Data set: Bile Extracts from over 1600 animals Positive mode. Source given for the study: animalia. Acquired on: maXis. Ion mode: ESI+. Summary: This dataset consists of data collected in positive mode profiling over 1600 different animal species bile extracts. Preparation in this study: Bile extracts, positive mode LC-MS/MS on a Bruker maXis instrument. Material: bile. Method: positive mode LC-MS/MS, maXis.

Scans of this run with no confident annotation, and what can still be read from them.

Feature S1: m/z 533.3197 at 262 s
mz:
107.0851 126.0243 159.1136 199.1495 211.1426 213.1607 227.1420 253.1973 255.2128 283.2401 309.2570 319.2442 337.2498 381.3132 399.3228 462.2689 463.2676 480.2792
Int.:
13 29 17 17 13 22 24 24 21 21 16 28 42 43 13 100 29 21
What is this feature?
Main product ions: 480.2792 C26H42NO5S+, 463.2676 C23H43O7S+, 462.2689 C26H40NO4S+, 381.3132 C22H41N2O3+, 227.1420 C16H19O+, 213.1607 C11H21N2O2+. Tentatively Taurocholic acid, CC(CCC(=O)NCCS(=O)(=O)O)C1CCC2C3C(O)CC4CC(O)CCC4(C)C3CC(O)C12C or a related isomer (C26H45NO7S, [M+NH4]+).

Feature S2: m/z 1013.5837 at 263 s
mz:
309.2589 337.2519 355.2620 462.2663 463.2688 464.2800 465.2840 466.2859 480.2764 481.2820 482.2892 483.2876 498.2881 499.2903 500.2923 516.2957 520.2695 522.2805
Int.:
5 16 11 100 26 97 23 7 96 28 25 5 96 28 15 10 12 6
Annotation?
Ion formula probably C52H89N2O13S2+. Another ion of the same compound would help confirm this.

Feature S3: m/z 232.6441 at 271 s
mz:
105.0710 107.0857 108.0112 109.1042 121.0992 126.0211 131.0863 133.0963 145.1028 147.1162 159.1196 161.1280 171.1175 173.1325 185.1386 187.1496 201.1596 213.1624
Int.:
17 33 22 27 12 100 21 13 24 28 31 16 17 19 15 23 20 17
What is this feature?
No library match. Formula: undetermined.

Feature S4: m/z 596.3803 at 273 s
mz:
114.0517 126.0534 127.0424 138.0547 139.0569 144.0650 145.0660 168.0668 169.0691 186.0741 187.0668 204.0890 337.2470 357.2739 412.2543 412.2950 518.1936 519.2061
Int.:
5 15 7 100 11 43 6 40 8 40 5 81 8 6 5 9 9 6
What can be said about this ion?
Assigned ions: 144.0650 C6H10NO3+, 138.0547 C7H8NO2+. Tentatively CC(=O)NC1C(OC2CC3C4CCC(C(C)CCC(=O)O)C4(C)CCC3C3(C)CCC(O)CC23)OC(CO)C(O)C1O or a related isomer (C32H53NO9, [M+H]+). Class: Steroids and steroid derivatives.
Structure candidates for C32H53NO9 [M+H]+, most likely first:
  CC(=O)NC1C(OC2CC3C4CCC(C(C)CCC(=O)O)C4(C)CCC3C3(C)CCC(O)CC23)OC(CO)C(O)C1O (11%)
  CC(=O)NC1C(OC2CCC3(C)C(C2)CC(O)C2C3CCC3(C)C(C(C)CCC(=O)O)CCC23)OC(CO)C(O)C1O (8%)
  CC(=O)NC1C(OC2CC3CC(O)CCC3(C)C3CCC4(C)C(C(C)CCC(=O)O)CCC4C23)OC(CO)C(O)C1O (5%)
  CC(=O)NC1C(OC2CCC3(C)C(CCC4C3CC(O)C3(C)C(C(C)CCC(=O)O)CCC43)C2)OC(CO)C(O)C1O (5%)
  CC(=O)NC1C(OC2CCC3(C)C(C2)C(O)CC2C4CCC(C(C)CCC(=O)O)C4(C)CCC23)OC(CO)C(O)C1O (4%)
  other (67%)

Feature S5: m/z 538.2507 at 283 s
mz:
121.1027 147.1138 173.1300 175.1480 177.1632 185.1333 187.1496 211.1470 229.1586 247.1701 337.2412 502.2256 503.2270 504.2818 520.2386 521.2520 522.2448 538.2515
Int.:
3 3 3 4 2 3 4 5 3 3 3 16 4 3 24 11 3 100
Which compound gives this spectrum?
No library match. Tentative formulas, best first: C30H37FN3O3S+ (score 0.12, explains 88%); C27H35F3N3O5+ (score 0.11, explains 84%). Precursor loses H2O to 520.2386.

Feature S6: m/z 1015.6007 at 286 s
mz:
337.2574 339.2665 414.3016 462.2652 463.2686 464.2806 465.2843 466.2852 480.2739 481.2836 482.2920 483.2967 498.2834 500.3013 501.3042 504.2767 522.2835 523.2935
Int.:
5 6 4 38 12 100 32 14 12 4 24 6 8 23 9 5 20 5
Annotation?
Ion formula probably C54H88NaO16+. Another ion of the same compound would help confirm this.

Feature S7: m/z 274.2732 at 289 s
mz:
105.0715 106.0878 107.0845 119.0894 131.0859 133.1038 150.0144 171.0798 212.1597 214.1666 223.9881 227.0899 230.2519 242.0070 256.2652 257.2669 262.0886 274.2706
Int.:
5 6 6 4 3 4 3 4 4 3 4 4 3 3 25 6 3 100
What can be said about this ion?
Peaks explained: 256.2652 C16H34NO+, 107.0845 C8H11+. Ion formula probably C16H36NO2+.

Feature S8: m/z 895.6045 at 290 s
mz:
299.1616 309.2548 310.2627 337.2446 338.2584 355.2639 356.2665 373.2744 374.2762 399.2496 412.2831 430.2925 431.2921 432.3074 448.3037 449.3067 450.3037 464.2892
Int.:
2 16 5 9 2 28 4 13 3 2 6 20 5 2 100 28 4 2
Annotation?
Ion formula probably C52H83N2O10+. Class: Steroids and steroid derivatives.

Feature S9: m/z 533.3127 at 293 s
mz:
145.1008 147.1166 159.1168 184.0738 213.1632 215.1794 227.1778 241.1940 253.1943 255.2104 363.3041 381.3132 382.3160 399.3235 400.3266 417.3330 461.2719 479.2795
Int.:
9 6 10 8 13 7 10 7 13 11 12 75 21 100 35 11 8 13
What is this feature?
Fragment formulas: 479.2795 C27H43O5S+, 253.1943 C19H25+, 213.1632 C16H21+. Ion formula C27H49O8S+; adduct and structure open. Some main peaks are unassigned, so the spectrum may be mixed.

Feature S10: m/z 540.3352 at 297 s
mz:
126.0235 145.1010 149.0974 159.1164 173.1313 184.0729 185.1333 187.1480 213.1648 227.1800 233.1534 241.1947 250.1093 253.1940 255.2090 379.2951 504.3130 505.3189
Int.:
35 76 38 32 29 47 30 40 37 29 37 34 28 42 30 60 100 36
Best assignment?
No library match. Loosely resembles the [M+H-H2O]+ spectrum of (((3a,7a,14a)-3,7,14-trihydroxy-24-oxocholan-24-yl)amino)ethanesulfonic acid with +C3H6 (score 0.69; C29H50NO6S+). Tentative formulas, best first: C25H50NO11+ (score 0.34, explains 95%); C29H50NO6S+ (score 0.13, explains 95%). Precursor loses 2 H2O to 504.3130.

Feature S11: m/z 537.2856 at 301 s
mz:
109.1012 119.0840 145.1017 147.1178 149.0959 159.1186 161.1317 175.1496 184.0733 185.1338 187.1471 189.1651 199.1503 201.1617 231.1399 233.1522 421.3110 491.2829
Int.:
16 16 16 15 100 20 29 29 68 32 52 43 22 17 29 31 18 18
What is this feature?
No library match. Tentative formulas, best first: C29H45O7S+ (score 0.24, explains 100%). Precursor loses CH2O2 to 491.2829. By mass alone: 145.1017 C11H13+, 109.1012 C8H13+.

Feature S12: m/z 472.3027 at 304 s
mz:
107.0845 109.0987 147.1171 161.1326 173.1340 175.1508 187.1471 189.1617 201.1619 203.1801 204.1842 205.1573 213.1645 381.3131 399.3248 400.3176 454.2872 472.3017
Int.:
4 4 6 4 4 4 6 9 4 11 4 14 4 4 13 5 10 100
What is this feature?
[M+Na]+ of C26H43NO5; probably glycodeoxycholic acid, CC(CCC(=O)NCC(=O)O)C1CCC2C3CCC4CC(O)CCC4(C)C3CC(O)C12C or a near isomer. Class: Steroids and steroid derivatives. This scan alone may not settle the call.
Structure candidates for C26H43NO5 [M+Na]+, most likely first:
  glycodeoxycholic acid, CC(CCC(=O)NCC(=O)O)C1CCC2C3CCC4CC(O)CCC4(C)C3CC(O)C12C (43%)
  Glycoursodeoxycholic acid, CC(CCC(=O)NCC(=O)O)C1CCC2C3C(O)CC4CC(O)CCC4(C)C3CCC12C (6%)
  CC(CCC(=O)NCC(=O)O)C1CCC2C3C(O)CC4CCCCC4(C)C3CC(O)C12C (in silico) (3%)
  other (48%)

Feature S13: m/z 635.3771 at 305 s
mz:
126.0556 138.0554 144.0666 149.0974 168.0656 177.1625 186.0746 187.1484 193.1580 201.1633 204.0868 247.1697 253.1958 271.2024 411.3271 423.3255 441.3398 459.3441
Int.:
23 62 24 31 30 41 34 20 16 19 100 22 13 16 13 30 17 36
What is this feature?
C33H56NaO10+; most likely C33H56O10 as [M+Na]+. No structure assigned. Class: Steroids and steroid derivatives. This scan alone may not settle the call.
Structure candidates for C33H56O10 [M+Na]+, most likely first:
  cholestane-3,7,12,25-tetrol-3-glucuronide, CC(CCCC(C)(C)O)C1CCC2C3C(O)CC4CC(OC5OC(C(=O)O)C(O)C(O)C5O)CCC4(C)C3CC(O)C12C (14%)
  CC(C)CC(CC(C)C1CCC2C3C(O)CC4CC(O)CCC4(C)C3CC(O)C12C)OC1OC(C(=O)O)C(O)C(O)C1O (3%)
  other (83%)

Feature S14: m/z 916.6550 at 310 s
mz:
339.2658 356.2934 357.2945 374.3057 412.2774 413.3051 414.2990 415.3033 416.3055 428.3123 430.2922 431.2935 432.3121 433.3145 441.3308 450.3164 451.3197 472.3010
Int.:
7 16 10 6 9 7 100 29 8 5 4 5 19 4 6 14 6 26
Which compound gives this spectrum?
Ion formula probably C52H90N3O10+. Another ion of the same compound would help confirm this.

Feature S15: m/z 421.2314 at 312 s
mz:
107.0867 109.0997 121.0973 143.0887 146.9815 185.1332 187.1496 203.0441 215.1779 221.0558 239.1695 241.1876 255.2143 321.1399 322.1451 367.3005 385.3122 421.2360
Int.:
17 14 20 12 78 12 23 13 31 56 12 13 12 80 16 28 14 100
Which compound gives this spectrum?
Fragments: 203.0441 C6H13NaO4P+, 187.1496 C14H19+, 185.1332 C14H17+, 146.9815 C2H5NaO4P+, 107.0867 C8H11+. Ion formula C18H39NaO7P+; adduct and structure open.

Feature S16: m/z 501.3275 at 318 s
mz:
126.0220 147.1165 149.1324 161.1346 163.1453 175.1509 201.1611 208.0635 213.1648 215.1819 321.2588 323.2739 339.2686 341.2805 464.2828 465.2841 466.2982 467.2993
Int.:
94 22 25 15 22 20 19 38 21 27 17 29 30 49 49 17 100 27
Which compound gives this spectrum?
Ion formula C27H46N2NaO5+; adduct and structure open. Another ion of the same compound would help confirm this.

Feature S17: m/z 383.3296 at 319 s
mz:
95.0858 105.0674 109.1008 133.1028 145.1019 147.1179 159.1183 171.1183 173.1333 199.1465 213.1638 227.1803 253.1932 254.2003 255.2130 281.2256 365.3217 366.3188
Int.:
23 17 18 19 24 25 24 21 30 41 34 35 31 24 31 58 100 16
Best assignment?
Fragment formulas: 365.3217 C27H41+, 281.2256 C21H29+, 199.1465 C15H19+. C27H43O+; most likely C27H46O3 as [M+H-2H2O]+. No structure assigned. Class: Steroids and steroid derivatives.
Structure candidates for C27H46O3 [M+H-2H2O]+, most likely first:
  CC(C)=CCCC(C)C1CCC2C3C(O)CC4CC(O)CCC4(C)C3CC(O)C12C (11%)
  other (89%)

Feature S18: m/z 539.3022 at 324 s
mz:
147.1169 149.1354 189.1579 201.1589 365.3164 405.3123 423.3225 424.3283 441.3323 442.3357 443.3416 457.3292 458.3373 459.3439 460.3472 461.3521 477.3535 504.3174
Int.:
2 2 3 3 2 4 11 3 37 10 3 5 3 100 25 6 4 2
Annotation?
Peaks explained: 459.3439 C27H48NaO4+, 441.3323 C27H46NaO3+. C27H48NaO7S+; most likely C27H48O7S as [M+Na]+. No structure assigned. Class: Steroids and steroid derivatives.

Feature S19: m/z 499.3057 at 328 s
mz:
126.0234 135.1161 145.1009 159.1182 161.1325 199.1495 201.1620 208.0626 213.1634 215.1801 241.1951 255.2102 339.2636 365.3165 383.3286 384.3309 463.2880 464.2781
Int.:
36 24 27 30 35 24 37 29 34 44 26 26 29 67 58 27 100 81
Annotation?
Fragment formulas: 463.2880 C27H43O4S+, 215.1801 C16H23+, 201.1620 C15H21+. Ion formula probably C27H47O6S+. Class: Steroids and steroid derivatives.

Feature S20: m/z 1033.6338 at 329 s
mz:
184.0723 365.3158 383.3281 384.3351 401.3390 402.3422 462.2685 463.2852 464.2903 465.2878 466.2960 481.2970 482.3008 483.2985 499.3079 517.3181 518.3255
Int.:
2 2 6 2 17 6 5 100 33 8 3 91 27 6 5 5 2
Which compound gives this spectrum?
Fragments: 401.3390 C27H45O2+, 383.3281 C27H43O+. Ion formula probably C54H97O14S2+. Class: Steroids and steroid derivatives.

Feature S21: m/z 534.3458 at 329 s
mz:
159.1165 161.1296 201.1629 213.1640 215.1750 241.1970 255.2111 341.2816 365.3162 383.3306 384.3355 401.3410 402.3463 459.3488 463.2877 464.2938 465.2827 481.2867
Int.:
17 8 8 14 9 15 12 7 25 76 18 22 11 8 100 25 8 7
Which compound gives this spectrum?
Fragments: 463.2877 C27H43O4S+, 383.3306 C24H47OS+. Ion formula probably C27H52NO7S+.

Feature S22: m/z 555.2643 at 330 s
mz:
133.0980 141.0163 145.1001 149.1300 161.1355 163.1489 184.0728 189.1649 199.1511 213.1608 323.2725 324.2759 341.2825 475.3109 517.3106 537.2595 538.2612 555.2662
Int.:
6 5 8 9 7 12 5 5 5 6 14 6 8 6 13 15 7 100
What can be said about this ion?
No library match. Formula: undetermined. Precursor loses SO3 to 475.3109. By mass alone: 163.1489 C12H19+.

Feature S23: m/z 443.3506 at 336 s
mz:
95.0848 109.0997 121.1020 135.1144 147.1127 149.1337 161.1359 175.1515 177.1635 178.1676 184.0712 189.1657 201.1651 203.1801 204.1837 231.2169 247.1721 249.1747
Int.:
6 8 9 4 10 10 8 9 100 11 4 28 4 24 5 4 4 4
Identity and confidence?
Ion formula probably C29H47O3+. This scan alone may not settle the call.

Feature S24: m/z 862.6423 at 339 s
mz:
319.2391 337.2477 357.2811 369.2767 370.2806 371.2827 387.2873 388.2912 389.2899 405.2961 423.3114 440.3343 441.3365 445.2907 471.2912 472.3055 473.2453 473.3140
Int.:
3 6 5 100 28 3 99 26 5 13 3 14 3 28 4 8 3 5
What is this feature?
Ion formula probably C50H88NO10+. Another ion of the same compound would help confirm this.

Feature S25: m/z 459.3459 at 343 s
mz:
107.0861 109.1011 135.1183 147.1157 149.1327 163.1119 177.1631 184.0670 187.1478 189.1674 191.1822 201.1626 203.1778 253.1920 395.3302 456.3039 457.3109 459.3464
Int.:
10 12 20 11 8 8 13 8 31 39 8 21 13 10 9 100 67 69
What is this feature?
Ion formula C29H47O4+; adduct and structure open. This scan alone may not settle the call.
